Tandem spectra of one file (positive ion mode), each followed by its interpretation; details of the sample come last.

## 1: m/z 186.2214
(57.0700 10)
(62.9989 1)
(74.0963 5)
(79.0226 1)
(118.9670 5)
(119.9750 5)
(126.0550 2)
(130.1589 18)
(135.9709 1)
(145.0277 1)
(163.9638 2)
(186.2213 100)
Ion formula C12H28N+; adduct and structure open. Likely class: Organonitrogen compounds. A better scan would help confirm this. Confidence 0.98. RT = 311 s.
Peaks: 186.2213 C12H28N+ (precursor) | 130.1589 C8H20N+ loss of C4H8 | 74.0963 C4H12N+ | 57.0700 C4H9+

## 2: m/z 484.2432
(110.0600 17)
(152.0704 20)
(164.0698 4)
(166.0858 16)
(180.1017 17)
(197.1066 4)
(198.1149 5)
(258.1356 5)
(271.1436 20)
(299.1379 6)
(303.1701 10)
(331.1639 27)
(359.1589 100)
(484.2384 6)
Likely formula C26H33N3O6 ([M+H]+, ion C26H34N3O6+). Likely class: Tetrapyrroles and derivatives. Confidence 0.87. RT = 312 s.
Peaks: 484.2384 C26H34N3O6+ (precursor) | 359.1589 C19H23N2O5+ | 331.1639 C18H23N2O4+ | 303.1701 C17H23N2O3+ | 299.1379 C17H19N2O3+ | 271.1436 C16H19N2O2+ | 197.1066 C13H13N2+ | 180.1017 C10H14NO2+ | 166.0858 C9H12NO2+ | 164.0698 C9H10NO2+ | 152.0704 C8H10NO2+ | 110.0600 C6H8NO+

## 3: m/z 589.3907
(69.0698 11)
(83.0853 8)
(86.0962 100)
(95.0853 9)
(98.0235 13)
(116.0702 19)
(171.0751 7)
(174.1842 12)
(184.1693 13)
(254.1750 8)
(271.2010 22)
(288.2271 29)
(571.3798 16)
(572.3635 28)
Best ion formula, uncertain: C27H53N6O8+. Confidence 0.78. RT = 312 s.
Peaks: 572.3635 C27H50N5O8+ loss of NH3 | 571.3798 C27H51N6O7+ loss of H2O | 288.2271 C14H30N3O3+ | 271.2010 C14H27N2O3+ | 254.1750 C14H24NO3+ | 184.1693 C11H22NO+ | 174.1842 C10H24NO+ | 116.0702 C5H10NO2+ | 98.0235 C4H4NO2+ | 95.0853 C7H11+ | 86.0962 C5H12N+ | 83.0853 C6H11+ | 69.0698 C5H9+

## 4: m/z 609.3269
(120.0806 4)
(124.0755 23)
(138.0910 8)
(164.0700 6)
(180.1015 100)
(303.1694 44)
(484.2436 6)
Likely formula C33H44N4O7 ([M+H]+, ion C33H45N4O7+). Likely class: Tetrapyrroles and derivatives. Confidence 0.85. RT = 313 s.
Peaks: 484.2436 C26H34N3O6+ | 303.1694 C17H23N2O3+ | 180.1015 C10H14NO2+ | 164.0700 C9H10NO2+ | 138.0910 C8H12NO+ | 124.0755 C7H10NO+ | 120.0806 C8H10N+
Candidates for C33H44N4O7 [M+H]+, with the chance of each: CCC1=C(C)C(Cc2[nH]c(Cc3[nH]c(CC4NC(=O)C(C)=C4CCO)c(C)c3CCC(=O)O)c(CCC(=O)O)c2C)NC1=O 30% | CC=C1C(=O)NC(Cc2[nH]c(Cc3[nH]c(=CC4NC(=O)C(C)C4CC)c(=CO)c3CCC(=O)O)c(CCC(=O)O)c2C)C1C 4% | CCC1C(=O)NC(Cc2[nH]c(Cc3[nH]c(C=C4NC(=O)C(C)C4CC)c(C)c3CCC(=O)O)c(CCC(=O)O)c2C)C1=CO 4% | something else 62%

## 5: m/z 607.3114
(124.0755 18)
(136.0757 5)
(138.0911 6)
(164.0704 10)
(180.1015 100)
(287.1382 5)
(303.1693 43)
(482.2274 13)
Likely formula C33H42N4O7 ([M+H]+, ion C33H43N4O7+). Likely class: Tetrapyrroles and derivatives. Confidence 0.81. RT = 313 s.
Peaks: 482.2274 C26H32N3O6+ | 303.1693 C17H23N2O3+ | 287.1382 C16H19N2O3+ | 180.1015 C10H14NO2+ | 164.0704 C9H10NO2+ | 138.0911 C8H12NO+ | 136.0757 C8H10NO+ | 124.0755 C7H10NO+

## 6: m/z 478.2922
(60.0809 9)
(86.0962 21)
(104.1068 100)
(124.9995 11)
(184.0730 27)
Likely formula C23H44NO7P ([M+H]+, ion C23H45NO7P+). Likely class: Glycerophospholipids. Confidence 0.86. RT = 314 s.
Peaks: 184.0730 C5H15NO4P+ | 124.9995 C2H6O4P+ | 104.1068 C5H14NO+ | 86.0962 C5H12N+ | 60.0809 C3H10N+

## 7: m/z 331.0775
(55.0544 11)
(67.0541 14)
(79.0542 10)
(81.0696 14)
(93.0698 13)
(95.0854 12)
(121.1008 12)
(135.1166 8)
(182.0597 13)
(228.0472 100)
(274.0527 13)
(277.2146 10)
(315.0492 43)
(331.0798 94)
Fragments with one fitting formula: 121.1008 C9H13+, 95.0854 C7H11+, 93.0698 C7H9+, 81.0696 C6H9+, 79.0542 C6H7+, 67.0541 C5H7+, 55.0544 C4H7+. RT = 317 s

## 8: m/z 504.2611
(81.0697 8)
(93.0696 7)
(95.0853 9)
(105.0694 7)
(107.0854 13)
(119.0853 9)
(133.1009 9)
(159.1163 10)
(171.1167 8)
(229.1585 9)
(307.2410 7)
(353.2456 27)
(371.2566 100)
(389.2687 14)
Ion formula C24H42NO8S+; adduct and structure open. Much of the strong signal is not assigned to this ion. RT = 317 s

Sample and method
Species: Mus musculus
Mass spectrometer: Q Exactive
Preparation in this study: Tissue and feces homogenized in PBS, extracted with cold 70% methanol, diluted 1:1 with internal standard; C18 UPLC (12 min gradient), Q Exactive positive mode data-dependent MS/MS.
Material: feces
Genotype: heterozygous Baat knockout
Extract: 70% methanol
Title: BAAT knockout mouse metabolome
Accession: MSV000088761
